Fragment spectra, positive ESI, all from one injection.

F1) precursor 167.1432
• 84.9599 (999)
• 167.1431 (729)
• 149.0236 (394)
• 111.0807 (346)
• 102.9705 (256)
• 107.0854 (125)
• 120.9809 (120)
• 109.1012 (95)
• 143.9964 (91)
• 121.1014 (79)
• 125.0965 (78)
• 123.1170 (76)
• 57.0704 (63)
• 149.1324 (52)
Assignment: C11H19O+; most likely C11H18O as [M+H]+. No structure assigned. Much of the strong signal is not assigned to this ion. Retention 4.7 min.

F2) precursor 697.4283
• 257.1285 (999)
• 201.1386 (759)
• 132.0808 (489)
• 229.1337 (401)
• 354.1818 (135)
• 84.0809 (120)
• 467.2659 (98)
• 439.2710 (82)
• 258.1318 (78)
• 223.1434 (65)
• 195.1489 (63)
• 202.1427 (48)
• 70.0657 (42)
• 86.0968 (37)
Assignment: Low-mass fragments fit 132.0808 C9H10N+, 84.0809 C5H10N+. Retention 4.1 min.

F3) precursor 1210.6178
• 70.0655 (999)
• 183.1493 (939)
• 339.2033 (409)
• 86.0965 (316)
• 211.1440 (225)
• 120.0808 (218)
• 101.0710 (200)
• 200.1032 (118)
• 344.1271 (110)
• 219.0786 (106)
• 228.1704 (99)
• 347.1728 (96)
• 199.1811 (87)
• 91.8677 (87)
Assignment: Low-mass fragments fit 120.0808 C8H10N+, 101.0710 C4H9N2O+, 86.0965 C5H12N+, 70.0655 C4H8N+. Often a marker: 120.0808 (phenylalanine immonium), 86.0965 (leucine or isoleucine immonium), 70.0655 (proline immonium); isomers are possible. Retention 4.4 min.

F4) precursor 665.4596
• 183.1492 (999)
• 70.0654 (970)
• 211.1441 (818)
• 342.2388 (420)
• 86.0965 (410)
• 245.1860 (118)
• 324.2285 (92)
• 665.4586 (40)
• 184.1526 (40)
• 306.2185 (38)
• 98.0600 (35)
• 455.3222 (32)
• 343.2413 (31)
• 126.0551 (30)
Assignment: C34H61N6O7+; most likely C34H60N6O7 as [M+H]+. No structure assigned. Likely class: Carboxylic acids and derivatives. Confidence 0.82. Retention 4.1 min.
Annotated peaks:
70.0654 = C4H8N+
86.0965 = C5H12N+
183.1492 = C10H19N2O+
211.1441 = C11H19N2O2+
245.1860 = C12H25N2O3+
324.2285 = C17H30N3O3+
342.2388 = C17H32N3O4+
665.4586 = precursor

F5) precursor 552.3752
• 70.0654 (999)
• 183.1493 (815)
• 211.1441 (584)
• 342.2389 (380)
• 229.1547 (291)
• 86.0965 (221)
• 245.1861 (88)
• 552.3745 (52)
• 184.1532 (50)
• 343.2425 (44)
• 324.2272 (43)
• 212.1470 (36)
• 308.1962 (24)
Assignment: [M+H]+ of C28H49N5O6; a weak lead is CC(C)CC(N)C(=O)N1CCCC1C(=O)N1CCCC1C(=O)NC(CC(C)C)C(=O)NC(CC(C)C)C(=O)O or something close to it. Confidence 0.50. Retention 3.7 min.
Annotated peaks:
70.0654 = C4H8N+
86.0965 = C5H12N+
183.1493 = C10H19N2O+
211.1441 = C11H19N2O2+
229.1547 = C11H21N2O3+
245.1861 = C12H25N2O3+
342.2389 = C17H32N3O4+
552.3745 = precursor

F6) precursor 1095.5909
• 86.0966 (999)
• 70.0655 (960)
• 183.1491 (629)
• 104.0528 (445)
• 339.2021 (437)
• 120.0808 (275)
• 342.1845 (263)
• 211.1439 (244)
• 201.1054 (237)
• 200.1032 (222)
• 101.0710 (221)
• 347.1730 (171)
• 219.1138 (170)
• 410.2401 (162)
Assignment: Low-mass fragments fit 120.0808 C8H10N+, 101.0710 C4H9N2O+, 86.0966 C5H12N+, 70.0655 C4H8N+. Often a marker: 120.0808 (phenylalanine immonium), 86.0966 (leucine or isoleucine immonium), 70.0655 (proline immonium); isomers are possible. Retention 4.3 min.

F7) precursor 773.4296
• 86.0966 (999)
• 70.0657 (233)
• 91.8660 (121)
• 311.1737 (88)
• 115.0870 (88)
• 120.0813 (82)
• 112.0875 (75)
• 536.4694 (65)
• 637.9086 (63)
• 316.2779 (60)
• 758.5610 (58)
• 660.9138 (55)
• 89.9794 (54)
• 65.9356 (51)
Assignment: Low-mass fragments fit 120.0813 C8H10N+, 115.0870 C5H11N2O+, 112.0875 C5H10N3+, 86.0966 C5H12N+, 70.0657 C4H8N+. Often a marker: 86.0966 (leucine or isoleucine immonium), 70.0657 (proline immonium); isomers are possible. Retention 3.7 min.

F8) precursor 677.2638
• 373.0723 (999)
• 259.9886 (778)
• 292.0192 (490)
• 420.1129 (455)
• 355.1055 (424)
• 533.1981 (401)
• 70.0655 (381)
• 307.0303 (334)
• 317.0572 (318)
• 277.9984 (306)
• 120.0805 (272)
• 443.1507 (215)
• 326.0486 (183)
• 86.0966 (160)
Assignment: Low-mass fragments fit 120.0805 C8H10N+, 86.0966 C5H12N+, 70.0655 C4H8N+. Often a marker: 120.0805 (phenylalanine immonium), 86.0966 (leucine or isoleucine immonium), 70.0655 (proline immonium); isomers are possible. Retention 3.8 min.

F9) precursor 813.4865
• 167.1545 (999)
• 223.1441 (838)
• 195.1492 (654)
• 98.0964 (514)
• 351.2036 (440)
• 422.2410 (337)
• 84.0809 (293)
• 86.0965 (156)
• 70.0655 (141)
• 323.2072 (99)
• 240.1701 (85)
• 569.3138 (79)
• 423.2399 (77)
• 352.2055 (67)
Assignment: Low-mass fragments fit 167.1545 C10H19N2+, 98.0964 C6H12N+, 86.0965 C5H12N+, 84.0809 C5H10N+, 70.0655 C4H8N+. Often a marker: 86.0965 (leucine or isoleucine immonium), 84.0809 (lysine or pipecolate immonium); isomers are possible. Retention 4.2 min.

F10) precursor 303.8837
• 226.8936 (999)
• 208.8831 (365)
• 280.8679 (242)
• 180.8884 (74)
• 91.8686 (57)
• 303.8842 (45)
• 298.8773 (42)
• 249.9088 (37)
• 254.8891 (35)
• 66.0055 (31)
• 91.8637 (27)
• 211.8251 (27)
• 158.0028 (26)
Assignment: Likely inorganic or metal-containing ion. Confidence 0.80. Retention 4.2 min.

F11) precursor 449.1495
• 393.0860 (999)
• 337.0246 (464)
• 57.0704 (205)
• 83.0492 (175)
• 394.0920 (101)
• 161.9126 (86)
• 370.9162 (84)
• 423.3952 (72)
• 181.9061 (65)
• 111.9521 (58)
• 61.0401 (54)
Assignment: Neutral losses: C4H8 to 393.0860. Tentative formulas, best first: C28H21N2O4+, score 0.64. The first would be C28H20N2O4 as [M+H]+. Under C28H21N2O4+: peaks explained: 393.0860 C24H13N2O4+, 83.0492 C5H7O+, 57.0704 C4H9+. Retention 4.9 min.

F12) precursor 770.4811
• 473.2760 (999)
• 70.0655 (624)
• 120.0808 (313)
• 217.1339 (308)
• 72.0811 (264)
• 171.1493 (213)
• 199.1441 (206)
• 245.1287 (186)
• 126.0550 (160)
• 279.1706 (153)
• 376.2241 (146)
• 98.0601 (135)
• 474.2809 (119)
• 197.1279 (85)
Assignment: C40H64N7O8+; most likely C40H63N7O8 as [M+H]+. No structure assigned. Likely class: Polypeptides. Confidence 0.86. Retention 4.0 min.
Annotated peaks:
70.0655 = C4H8N+
72.0811 = C4H10N+
98.0601 = C5H8NO+
120.0808 = C8H10N+
126.0550 = C6H8NO2+
171.1493 = C9H19N2O+
197.1279 = C10H17N2O2+
199.1441 = C10H19N2O2+
217.1339 = C13H17N2O+
245.1287 = C14H17N2O2+
279.1706 = C15H23N2O3+
473.2760 = C25H37N4O5+
Possible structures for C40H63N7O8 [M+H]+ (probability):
CC(C)CC(NC(=O)C(Cc1ccccc1)NC(=O)C1CCCN1C(=O)C1CCCN1C(=O)C(NC(=O)C(NC(=O)C(N)C(C)C)C(C)C)C(C)C)C(=O)O (in silico): 0.13
CCC(C)C(NC(=O)C(Cc1ccccc1)NC(=O)C1CCCN1C(=O)C1CCCN1C(=O)C(NC(=O)C(NC(=O)C(N)C(C)C)C(C)C)C(C)C)C(=O)O (in silico): 0.03
something else: 0.84

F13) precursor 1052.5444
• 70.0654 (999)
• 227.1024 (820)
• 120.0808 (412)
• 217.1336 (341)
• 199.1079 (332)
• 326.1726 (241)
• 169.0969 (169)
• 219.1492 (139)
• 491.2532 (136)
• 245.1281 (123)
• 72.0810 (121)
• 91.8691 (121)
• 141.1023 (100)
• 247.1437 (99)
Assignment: [M+H]+ of C55H73N9O12; a weak lead is CC(NC(=O)C(NC(=O)C(N)Cc1ccccc1)C(C)C)C(=O)N1CCCC1C(=O)NC(Cc1ccccc1)C(=O)N1CCCC1C(=O)NC(CCC(=O)O)C(=O)NC(C(=O)NC(Cc1ccccc1)C(=O)O)C(C)C or something close to it. Likely class: Carboxylic acids and derivatives. Confidence 0.64. Retention 4.2 min.
Annotated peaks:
70.0654 = C4H8N+
72.0810 = C4H10N+
120.0808 = C8H10N+
141.1023 = C7H13N2O+
169.0969 = C8H13N2O2+
199.1079 = C9H15N2O3+
217.1336 = C13H17N2O+
219.1492 = C13H19N2O+
227.1024 = C10H15N2O4+
245.1281 = C14H17N2O2+
247.1437 = C14H19N2O2+
326.1726 = C16H20N7O+
Possible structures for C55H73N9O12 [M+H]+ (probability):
CC(NC(=O)C(NC(=O)C(N)Cc1ccccc1)C(C)C)C(=O)N1CCCC1C(=O)NC(Cc1ccccc1)C(=O)N1CCCC1C(=O)NC(CCC(=O)O)C(=O)NC(C(=O)NC(Cc1ccccc1)C(=O)O)C(C)C: 0.64
something else: 0.36

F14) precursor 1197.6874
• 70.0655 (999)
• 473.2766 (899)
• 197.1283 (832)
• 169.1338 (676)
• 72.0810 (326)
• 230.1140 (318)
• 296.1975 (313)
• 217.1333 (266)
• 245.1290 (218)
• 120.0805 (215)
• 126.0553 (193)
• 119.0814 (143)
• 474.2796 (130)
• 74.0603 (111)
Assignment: Low-mass fragments fit 169.1338 C9H17N2O+, 126.0553 C6H8NO2+, 120.0805 C8H10N+, 119.0814 C4H11N2O2+, 74.0603 C3H8NO+, 72.0810 C4H10N+, 70.0655 C4H8N+. Often a marker: 120.0805 (phenylalanine immonium), 70.0655 (proline immonium); isomers are possible. Retention 4.1 min.

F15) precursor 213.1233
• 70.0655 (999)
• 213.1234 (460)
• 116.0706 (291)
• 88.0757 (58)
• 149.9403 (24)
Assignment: [M+H]+ of C10H16N2O3; a weak lead is Pro-Pro, O=C(O)C1CCCN1C(=O)C1CCCN1 or something close to it. Likely class: Carboxylic acids and derivatives. Confidence 0.51. Retention 3.6 min.
Annotated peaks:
70.0655 = C4H8N+ (loss of C6H9NO3)
88.0757 = C4H10NO+ (loss of C6H7NO2)
116.0706 = C5H10NO2+ (loss of C5H7NO)
213.1234 = precursor
Possible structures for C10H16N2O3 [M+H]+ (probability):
Pro-Pro, O=C(O)C1CCCN1C(=O)C1CCCN1: 0.43
something else: 0.57

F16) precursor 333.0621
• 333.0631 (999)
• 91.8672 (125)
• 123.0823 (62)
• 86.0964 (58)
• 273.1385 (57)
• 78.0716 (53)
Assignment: Ion formula C12H14N4NaO4S+; adduct and structure open. This ion alone may not settle the call. Retention 3.6 min.

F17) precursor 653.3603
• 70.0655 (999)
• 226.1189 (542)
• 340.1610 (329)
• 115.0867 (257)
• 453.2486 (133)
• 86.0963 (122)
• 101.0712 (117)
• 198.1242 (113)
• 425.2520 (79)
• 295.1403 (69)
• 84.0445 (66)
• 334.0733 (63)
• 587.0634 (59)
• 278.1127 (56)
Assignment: C29H49N8O9+; most likely C29H48N8O9 as [M+H]+. No structure assigned. Confidence 0.87. Retention 4.4 min.
Annotated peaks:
70.0655 = C4H8N+
84.0445 = C4H6NO+
86.0963 = C5H12N+
101.0712 = C4H9N2O+
115.0867 = C5H11N2O+
198.1242 = C9H16N3O2+
226.1189 = C10H16N3O3+
295.1403 = C13H19N4O4+

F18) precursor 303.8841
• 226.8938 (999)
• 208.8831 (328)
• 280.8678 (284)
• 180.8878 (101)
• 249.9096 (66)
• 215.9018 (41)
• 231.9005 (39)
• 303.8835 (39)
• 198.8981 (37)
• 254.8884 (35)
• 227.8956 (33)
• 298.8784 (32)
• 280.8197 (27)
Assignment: Likely inorganic or metal-containing ion. Confidence 0.80. Retention 4.8 min.

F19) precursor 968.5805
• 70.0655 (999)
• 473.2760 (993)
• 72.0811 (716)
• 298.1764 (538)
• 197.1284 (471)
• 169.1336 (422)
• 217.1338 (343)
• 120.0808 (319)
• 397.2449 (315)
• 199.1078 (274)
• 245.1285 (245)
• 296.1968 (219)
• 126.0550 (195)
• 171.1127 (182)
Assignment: [M+H]+ of C49H77N9O11; a weak lead is CC(C)CC(NC(=O)C(Cc1ccccc1)NC(=O)C1CCCN1C(=O)C1CCCN1C(=O)C(NC(=O)C(NC(=O)C(NC(=O)C1CCCN1C(=O)C(N)C(C)O)C(C)C)C(C)C)C(C)C)C(=O)O or something close to it. Likely class: Polypeptides. Confidence 0.51. Retention 4.1 min.
Annotated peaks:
70.0655 = C4H8N+
72.0811 = C4H10N+
120.0808 = C8H10N+
126.0550 = C6H8NO2+
169.1336 = C9H17N2O+
171.1127 = C8H15N2O2+
197.1284 = C10H17N2O2+
199.1078 = C9H15N2O3+
217.1338 = C13H17N2O+
245.1285 = C14H17N2O2+
296.1968 = C15H26N3O3+
298.1764 = C14H24N3O4+
Possible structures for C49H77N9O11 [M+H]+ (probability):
CC(C)CC(NC(=O)C(Cc1ccccc1)NC(=O)C1CCCN1C(=O)C1CCCN1C(=O)C(NC(=O)C(NC(=O)C(NC(=O)C1CCCN1C(=O)C(N)C(C)O)C(C)C)C(C)C)C(C)C)C(=O)O: 0.29
something else: 0.71

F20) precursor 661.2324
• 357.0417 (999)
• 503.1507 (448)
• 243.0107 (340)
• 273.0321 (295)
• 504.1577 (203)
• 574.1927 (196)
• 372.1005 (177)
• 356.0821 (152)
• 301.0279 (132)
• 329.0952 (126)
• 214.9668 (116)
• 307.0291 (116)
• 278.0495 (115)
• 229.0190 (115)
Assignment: Not annotated. Retention 3.6 min.

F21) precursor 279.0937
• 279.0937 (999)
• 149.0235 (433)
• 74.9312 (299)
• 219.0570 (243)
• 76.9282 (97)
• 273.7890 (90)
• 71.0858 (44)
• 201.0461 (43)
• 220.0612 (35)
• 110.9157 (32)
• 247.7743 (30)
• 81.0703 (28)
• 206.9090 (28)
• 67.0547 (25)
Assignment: Ion formula probably C18H16OP+. A better scan would help confirm this. Retention 4.8 min.

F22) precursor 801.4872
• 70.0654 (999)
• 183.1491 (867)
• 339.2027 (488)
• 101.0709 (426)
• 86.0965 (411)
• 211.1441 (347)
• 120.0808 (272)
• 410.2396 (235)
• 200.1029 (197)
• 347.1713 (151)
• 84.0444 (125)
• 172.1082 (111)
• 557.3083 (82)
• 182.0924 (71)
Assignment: Low-mass fragments fit 172.1082 C7H14N3O2+, 120.0808 C8H10N+, 101.0709 C4H9N2O+, 86.0965 C5H12N+, 84.0444 C4H6NO+, 70.0654 C4H8N+. Often a marker: 120.0808 (phenylalanine immonium), 86.0965 (leucine or isoleucine immonium), 70.0654 (proline immonium); isomers are possible. Retention 4.0 min.

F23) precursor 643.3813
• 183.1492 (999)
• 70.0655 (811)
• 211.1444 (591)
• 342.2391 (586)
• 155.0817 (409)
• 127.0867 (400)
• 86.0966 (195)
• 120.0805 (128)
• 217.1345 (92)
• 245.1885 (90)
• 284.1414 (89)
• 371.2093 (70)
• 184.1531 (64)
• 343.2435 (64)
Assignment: [M+H]+ of C33H50N6O7; a weak lead is CCC(C)C(NC(=O)C1CCCN1C(=O)C(Cc1ccccc1)NC(=O)C1CCCN1C(=O)CN)C(=O)NC(CC(C)C)C(=O)O or something close to it. Likely class: Polypeptides. Confidence 0.51. Retention 3.8 min.
Annotated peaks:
70.0655 = C4H8N+
86.0966 = C5H12N+
120.0805 = C8H10N+
127.0867 = C6H11N2O+
155.0817 = C7H11N2O2+
183.1492 = C10H19N2O+
211.1444 = C11H19N2O2+
217.1345 = C13H17N2O+
342.2391 = C17H32N3O4+
Possible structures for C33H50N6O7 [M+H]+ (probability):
CCC(C)C(NC(=O)C(NC(=O)C1CCCN1C(=O)C(Cc1ccccc1)NC(=O)C1CCCN1C(=O)CN)C(C)CC)C(=O)O: 0.20
CCC(C)C(NC(=O)C1CCCN1C(=O)C(Cc1ccccc1)NC(=O)C1CCCN1C(=O)CN)C(=O)NC(CC(C)C)C(=O)O: 0.08
something else: 0.72

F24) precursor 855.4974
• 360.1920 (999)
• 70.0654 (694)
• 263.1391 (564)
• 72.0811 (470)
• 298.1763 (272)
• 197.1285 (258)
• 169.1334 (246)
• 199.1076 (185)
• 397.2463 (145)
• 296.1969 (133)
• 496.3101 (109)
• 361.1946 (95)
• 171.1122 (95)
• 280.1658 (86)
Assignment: [M+H]+ of C43H66N8O10; a weak lead is CC(C)C(NC(=O)C(NC(=O)C1CCCN1C(=O)C(N)C(C)O)C(C)C)C(=O)NC(C(=O)N1CCCC1C(=O)N1CCCC1C(=O)NC(Cc1ccccc1)C(=O)O)C(C)C or something close to it. Likely class: Polypeptides. Confidence 0.51. Retention 3.6 min.
Annotated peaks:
70.0654 = C4H8N+
72.0811 = C4H10N+
169.1334 = C9H17N2O+
171.1122 = C8H15N2O2+
197.1285 = C10H17N2O2+
199.1076 = C9H15N2O3+
263.1391 = C14H19N2O3+
280.1658 = C14H22N3O3+
296.1969 = C15H26N3O3+
298.1763 = C14H24N3O4+
360.1920 = C19H26N3O4+
397.2463 = C20H29N8O+
496.3101 = C19H42N7O8+
Possible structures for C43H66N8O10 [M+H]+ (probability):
CC(C)C(NC(=O)C(NC(=O)C1CCCN1C(=O)C(N)C(C)O)C(C)C)C(=O)NC(C(=O)N1CCCC1C(=O)N1CCCC1C(=O)NC(Cc1ccccc1)C(=O)O)C(C)C: 0.51
something else: 0.49

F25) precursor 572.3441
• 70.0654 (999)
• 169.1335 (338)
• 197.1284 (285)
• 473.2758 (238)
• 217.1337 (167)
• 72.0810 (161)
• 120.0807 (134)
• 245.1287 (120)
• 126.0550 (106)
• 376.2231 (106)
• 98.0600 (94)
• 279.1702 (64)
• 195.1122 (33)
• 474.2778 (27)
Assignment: [M+H]+ of C30H45N5O6; a weak lead is CC(C)CC(NC(=O)C(Cc1ccccc1)NC(=O)C1CCCN1C(=O)C1CCCN1C(=O)C(N)C(C)C)C(=O)O or something close to it. Likely class: Polypeptides. Confidence 0.62. Retention 3.5 min.
Annotated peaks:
70.0654 = C4H8N+
72.0810 = C4H10N+
98.0600 = C5H8NO+
120.0807 = C8H10N+
126.0550 = C6H8NO2+
169.1335 = C9H17N2O+
197.1284 = C10H17N2O2+
217.1337 = C13H17N2O+
245.1287 = C14H17N2O2+
279.1702 = C15H23N2O3+
376.2231 = C20H30N3O4+ (loss of C10H16N2O2)
473.2758 = C25H37N4O5+ (loss of C5H9NO)
Possible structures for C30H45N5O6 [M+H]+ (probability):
CC(C)CC(NC(=O)C(Cc1ccccc1)NC(=O)C1CCCN1C(=O)C1CCCN1C(=O)C(N)C(C)C)C(=O)O: 0.62
something else: 0.38

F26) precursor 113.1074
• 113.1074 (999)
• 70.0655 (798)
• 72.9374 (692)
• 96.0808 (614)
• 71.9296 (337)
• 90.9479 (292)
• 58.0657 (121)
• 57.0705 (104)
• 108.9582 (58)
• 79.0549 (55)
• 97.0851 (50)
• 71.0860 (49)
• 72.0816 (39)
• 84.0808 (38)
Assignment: Ion formula probably C6H13N2+. The call may need more than this one scan. Confidence 0.84. Retention 5.1 min.
Annotated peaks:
57.0705 = C4H9+ (loss of C2H4N2)
58.0657 = C3H8N+ (loss of C3H5N)
70.0655 = C4H8N+ (loss of C2H5N)
71.0860 = C5H11+ (loss of CH2N2)
72.0816 = C4H10N+ (loss of C2H3N)
84.0808 = C5H10N+ (loss of CH3N)
96.0808 = C6H10N+ (loss of NH3)
113.1074 = precursor

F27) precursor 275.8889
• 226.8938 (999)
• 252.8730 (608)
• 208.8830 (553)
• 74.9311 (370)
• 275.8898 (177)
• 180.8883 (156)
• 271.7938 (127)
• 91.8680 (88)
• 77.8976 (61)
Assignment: Likely inorganic or metal-containing ion. Confidence 0.80. Retention 3.9 min.

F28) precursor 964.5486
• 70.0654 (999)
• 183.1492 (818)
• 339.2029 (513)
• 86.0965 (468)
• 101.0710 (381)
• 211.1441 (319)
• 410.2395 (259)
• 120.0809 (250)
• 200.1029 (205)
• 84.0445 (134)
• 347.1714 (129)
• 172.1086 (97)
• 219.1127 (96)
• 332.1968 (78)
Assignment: Low-mass fragments fit 172.1086 C7H14N3O2+, 120.0809 C8H10N+, 101.0710 C4H9N2O+, 86.0965 C5H12N+, 84.0445 C4H6NO+, 70.0654 C4H8N+. Often a marker: 120.0809 (phenylalanine immonium), 86.0965 (leucine or isoleucine immonium), 70.0654 (proline immonium); isomers are possible. Retention 4.0 min.

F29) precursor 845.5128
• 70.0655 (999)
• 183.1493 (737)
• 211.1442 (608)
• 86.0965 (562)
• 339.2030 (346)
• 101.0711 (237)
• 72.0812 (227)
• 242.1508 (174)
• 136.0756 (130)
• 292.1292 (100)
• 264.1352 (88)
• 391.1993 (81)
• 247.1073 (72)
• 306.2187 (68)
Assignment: C42H69N8O10+; most likely C42H68N8O10 as [M+H]+. No structure assigned. Confidence 0.83. Retention 3.7 min.
Annotated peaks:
70.0655 = C4H8N+
72.0812 = C4H10N+
86.0965 = C5H12N+
101.0711 = C4H9N2O+
136.0756 = C8H10NO+
183.1493 = C10H19N2O+
211.1442 = C11H19N2O2+
242.1508 = C11H20N3O3+
247.1073 = C13H15N2O3+
264.1352 = C13H18N3O3+
292.1292 = C14H18N3O4+
306.2187 = C17H28N3O2+
339.2030 = C16H27N4O4+
391.1993 = C20H23N8O+

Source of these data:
Source given for the study: Bacteria
Instrument: Q Exactive
Preparation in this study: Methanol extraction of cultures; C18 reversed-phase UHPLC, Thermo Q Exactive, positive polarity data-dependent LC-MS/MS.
Strain: JB232
Project: Cheese culture extracts 20190516
